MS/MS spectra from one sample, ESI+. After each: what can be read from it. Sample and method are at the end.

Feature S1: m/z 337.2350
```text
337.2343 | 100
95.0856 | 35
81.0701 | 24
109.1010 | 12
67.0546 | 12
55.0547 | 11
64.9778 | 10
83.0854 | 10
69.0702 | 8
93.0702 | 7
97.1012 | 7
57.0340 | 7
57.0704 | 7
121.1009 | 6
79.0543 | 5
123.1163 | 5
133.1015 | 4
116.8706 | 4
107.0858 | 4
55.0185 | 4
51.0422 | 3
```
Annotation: Tentative composition C18H34NaO4+. Eluted at 7.8 min.

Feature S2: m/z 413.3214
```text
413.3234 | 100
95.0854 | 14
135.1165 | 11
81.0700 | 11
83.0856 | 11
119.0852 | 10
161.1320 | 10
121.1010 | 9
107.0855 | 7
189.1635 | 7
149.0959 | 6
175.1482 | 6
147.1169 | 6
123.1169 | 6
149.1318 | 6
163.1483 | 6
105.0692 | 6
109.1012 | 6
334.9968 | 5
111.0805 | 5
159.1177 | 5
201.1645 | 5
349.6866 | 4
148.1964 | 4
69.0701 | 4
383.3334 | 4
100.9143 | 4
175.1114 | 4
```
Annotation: By mass alone: 135.1165 C10H15+, 95.0854 C7H11+, 81.0700 C6H9+. Ranked ion formulas (unconfirmed): C31H41+ (score 0.08, explains 74%). Eluted at 7.8 min.

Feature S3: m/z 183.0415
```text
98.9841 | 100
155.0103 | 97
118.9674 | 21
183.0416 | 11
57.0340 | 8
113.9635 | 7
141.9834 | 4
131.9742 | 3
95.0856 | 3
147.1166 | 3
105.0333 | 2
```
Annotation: Precursor loses C2H4 to 155.0103. Ion C5H12O5P+, likely [M+H]+ of C5H11O5P; structure open. Eluted at 7.8 min.
Candidates for C5H11O5P [M+H]+, with the chance of each: ethyl oxiran-2-ylmethyl hydrogen phosphate, CCOP(=O)(O)OCC1CO1 (20%); CCOP1(=O)OCC(CO)O1 (in silico) (9%); CCOP1(=O)OCC(O)CO1 (in silico) (3%); none of these (68%)

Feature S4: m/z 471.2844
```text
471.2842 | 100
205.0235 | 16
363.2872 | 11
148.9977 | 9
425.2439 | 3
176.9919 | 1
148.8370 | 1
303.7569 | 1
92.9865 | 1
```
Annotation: Ion C23H45NaO6P+, likely [M+Na]+ of C23H45O6P; structure open. Eluted at 7.8 min.
Candidates for C23H45O6P [M+Na]+, with the chance of each: CCCCCCCCC=CCCCCCCCC1OCC(COP(=O)(OC)OC)O1 (6%); CCCCCCCCC=CCCCCCCCC1OCC(COP(=O)(O)OCC)O1 (in silico) (4%); none of these (90%)

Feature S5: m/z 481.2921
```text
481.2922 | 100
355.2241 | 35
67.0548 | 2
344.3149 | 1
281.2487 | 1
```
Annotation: Ion C28H42NaO5+, likely [M+Na]+ of C28H42O5; structure open. A better scan would help confirm this. Eluted at 7.8 min.

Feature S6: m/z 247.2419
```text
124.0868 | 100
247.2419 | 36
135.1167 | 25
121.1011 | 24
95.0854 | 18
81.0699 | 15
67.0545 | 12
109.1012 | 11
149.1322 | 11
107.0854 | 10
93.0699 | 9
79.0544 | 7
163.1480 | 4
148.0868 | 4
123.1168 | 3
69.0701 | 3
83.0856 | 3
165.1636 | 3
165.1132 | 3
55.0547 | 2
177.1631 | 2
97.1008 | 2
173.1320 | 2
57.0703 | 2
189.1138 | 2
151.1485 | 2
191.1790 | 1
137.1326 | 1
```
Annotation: The ion is C18H31+. Eluted at 7.9 min.
Candidates, with the chance of each: octadeca-7,9,12-trien-6-ol, CCCCCC=CCC=CC=CC(O)CCCCC as [M+H-H2O]+ (16%); octadeca-9,12,15-trien-8-ol, CCC=CCC=CCC=CC(O)CCCCCCC as [M+H-H2O]+ (8%); octadeca-3,6,9,12-tetraene, CCC=CCC=CCC=CCC=CCCCCC as [M+H]+ (6%); none of these (70%)

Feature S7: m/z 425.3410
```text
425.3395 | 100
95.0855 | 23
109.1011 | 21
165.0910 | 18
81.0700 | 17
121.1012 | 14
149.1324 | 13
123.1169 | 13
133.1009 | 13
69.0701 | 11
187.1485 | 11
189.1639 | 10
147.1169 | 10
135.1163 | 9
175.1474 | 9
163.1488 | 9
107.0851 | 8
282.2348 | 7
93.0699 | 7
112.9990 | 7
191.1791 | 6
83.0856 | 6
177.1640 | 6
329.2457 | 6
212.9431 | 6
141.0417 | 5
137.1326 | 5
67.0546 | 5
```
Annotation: Tentatively alpha-Tocotrienol, CC(C)=CCCC(C)=CCCC(C)=CCCC1(C)CCc2c(C)c(O)c(C)c(C)c2O1 or a related isomer (C29H44O2, [M+H]+). Likely class: Prenol lipids. Eluted at 7.9 min.
Candidates, with the chance of each: alpha-Tocotrienol, CC(C)=CCCC(C)=CCCC(C)=CCCC1(C)CCc2c(C)c(O)c(C)c(C)c2O1 as [M+H]+ (42%); C=C(CCC=C(C)CCC=C(C)CCC=C(C)C)CCc1c(C)c(O)c(C)c(C)c1O as [M+H]+ (7%); CC(C)=CCCC(C)=CCCC(C)=CCCC(C)(O)CCc1c(C)c(O)c(C)c(C)c1O as [M+H-H2O]+ (5%); C=CC(=C(C)CCC=C(C)CCCC(C)C)C1(C)CCc2c(C)c(O)c(C)c(C)c2O1 as [M+H]+ (4%); CC(C)=CCCC(C)=CCCC(C)=CCCC(C)(O)CCc1c(C)c(C)c(O)c(O)c1C as [M+H-H2O]+ (4%); none of these (38%)

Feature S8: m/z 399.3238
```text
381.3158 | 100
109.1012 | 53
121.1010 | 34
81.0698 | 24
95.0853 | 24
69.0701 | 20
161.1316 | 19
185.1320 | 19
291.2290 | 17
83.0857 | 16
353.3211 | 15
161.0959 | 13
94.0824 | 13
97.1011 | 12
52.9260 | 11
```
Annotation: By mass alone: 121.1010 C9H13+, 109.1012 C8H13+, 81.0698 C6H9+. Eluted at 7.9 min.

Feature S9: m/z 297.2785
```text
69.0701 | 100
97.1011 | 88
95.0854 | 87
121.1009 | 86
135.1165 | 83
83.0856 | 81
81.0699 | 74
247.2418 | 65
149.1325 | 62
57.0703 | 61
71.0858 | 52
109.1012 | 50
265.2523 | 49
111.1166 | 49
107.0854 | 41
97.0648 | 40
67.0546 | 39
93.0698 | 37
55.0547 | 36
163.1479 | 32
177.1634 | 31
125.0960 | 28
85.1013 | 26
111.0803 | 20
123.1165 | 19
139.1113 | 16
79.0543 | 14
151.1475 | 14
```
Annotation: Precursor loses CH4O to 265.2523. A weak lead: FA 18:1 methyl ester, C19H36O2, [M+H]+. Eluted at 8.0 min.

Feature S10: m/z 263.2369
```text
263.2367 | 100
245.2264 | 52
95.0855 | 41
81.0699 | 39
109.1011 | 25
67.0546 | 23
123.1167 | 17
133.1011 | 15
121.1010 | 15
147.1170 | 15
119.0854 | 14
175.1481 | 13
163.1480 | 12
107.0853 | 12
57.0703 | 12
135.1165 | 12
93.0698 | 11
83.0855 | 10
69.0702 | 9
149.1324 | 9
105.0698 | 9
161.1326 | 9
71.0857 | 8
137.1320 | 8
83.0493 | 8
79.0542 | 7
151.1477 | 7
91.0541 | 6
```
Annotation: Precursor loses H2O to 245.2264. The ion is C18H31O+. Eluted at 8.0 min.

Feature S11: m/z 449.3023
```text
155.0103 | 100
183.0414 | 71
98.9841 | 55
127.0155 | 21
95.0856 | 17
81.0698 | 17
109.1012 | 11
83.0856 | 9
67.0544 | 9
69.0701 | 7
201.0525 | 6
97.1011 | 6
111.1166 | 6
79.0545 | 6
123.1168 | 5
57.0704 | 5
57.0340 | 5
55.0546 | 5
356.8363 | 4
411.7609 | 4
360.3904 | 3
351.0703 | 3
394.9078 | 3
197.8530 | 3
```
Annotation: A weak lead: LPA O-20:2, C23H45O6P, [M+H]+. Eluted at 8.1 min.

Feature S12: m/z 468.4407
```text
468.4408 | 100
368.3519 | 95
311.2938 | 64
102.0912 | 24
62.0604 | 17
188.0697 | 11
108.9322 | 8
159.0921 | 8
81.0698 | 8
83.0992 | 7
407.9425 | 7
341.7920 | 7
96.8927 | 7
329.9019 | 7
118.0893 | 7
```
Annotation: Tentatively CCCCCCCCCCCCCCCCCC(=O)OCCN1C(C)(C)CC(O)CC1(C)C or a related isomer (C29H57NO3, [M+H]+). Likely class: Fatty Acyls. Eluted at 8.1 min.
Candidates for C29H57NO3 [M+H]+, with the chance of each: CCCCCCCCCCCCCCCCCC(=O)OCCN1C(C)(C)CC(O)CC1(C)C (68%); none of these (32%)

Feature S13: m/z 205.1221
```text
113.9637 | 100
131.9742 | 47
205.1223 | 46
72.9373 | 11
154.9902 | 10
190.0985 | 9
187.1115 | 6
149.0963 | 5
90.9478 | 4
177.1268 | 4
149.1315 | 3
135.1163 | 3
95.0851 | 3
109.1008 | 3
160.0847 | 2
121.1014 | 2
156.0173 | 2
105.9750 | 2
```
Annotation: Reads as inorganic or metal-containing ion. Eluted at 8.1 min.

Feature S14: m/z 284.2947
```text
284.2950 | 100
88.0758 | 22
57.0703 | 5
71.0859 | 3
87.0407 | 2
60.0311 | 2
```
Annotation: Tentatively 4-tetradecylmorpholine, CCCCCCCCCCCCCCN1CCOCC1 or a related isomer (C18H37NO, [M+H]+). Eluted at 8.1 min.
Candidates for C18H37NO [M+H]+, with the chance of each: 4-tetradecylmorpholine, CCCCCCCCCCCCCCN1CCOCC1 (52%); 4-(11,11-dimethyldodecyl)morpholine, CC(C)(C)CCCCCCCCCCN1CCOCC1 (3%); 4-(6-methyltridecyl)morpholine, CCCCCCCC(C)CCCCCN1CCOCC1 (3%); none of these (42%)

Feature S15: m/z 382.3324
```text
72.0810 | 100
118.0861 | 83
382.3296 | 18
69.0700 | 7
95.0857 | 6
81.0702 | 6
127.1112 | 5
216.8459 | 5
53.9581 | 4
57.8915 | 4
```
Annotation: Likely the lipid FA 18:1 amide of valine (C23H43NO3, [M+H]+). Eluted at 8.1 min.

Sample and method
Source given for the study: environmental samples
MS platform: Q Exactive
Preparation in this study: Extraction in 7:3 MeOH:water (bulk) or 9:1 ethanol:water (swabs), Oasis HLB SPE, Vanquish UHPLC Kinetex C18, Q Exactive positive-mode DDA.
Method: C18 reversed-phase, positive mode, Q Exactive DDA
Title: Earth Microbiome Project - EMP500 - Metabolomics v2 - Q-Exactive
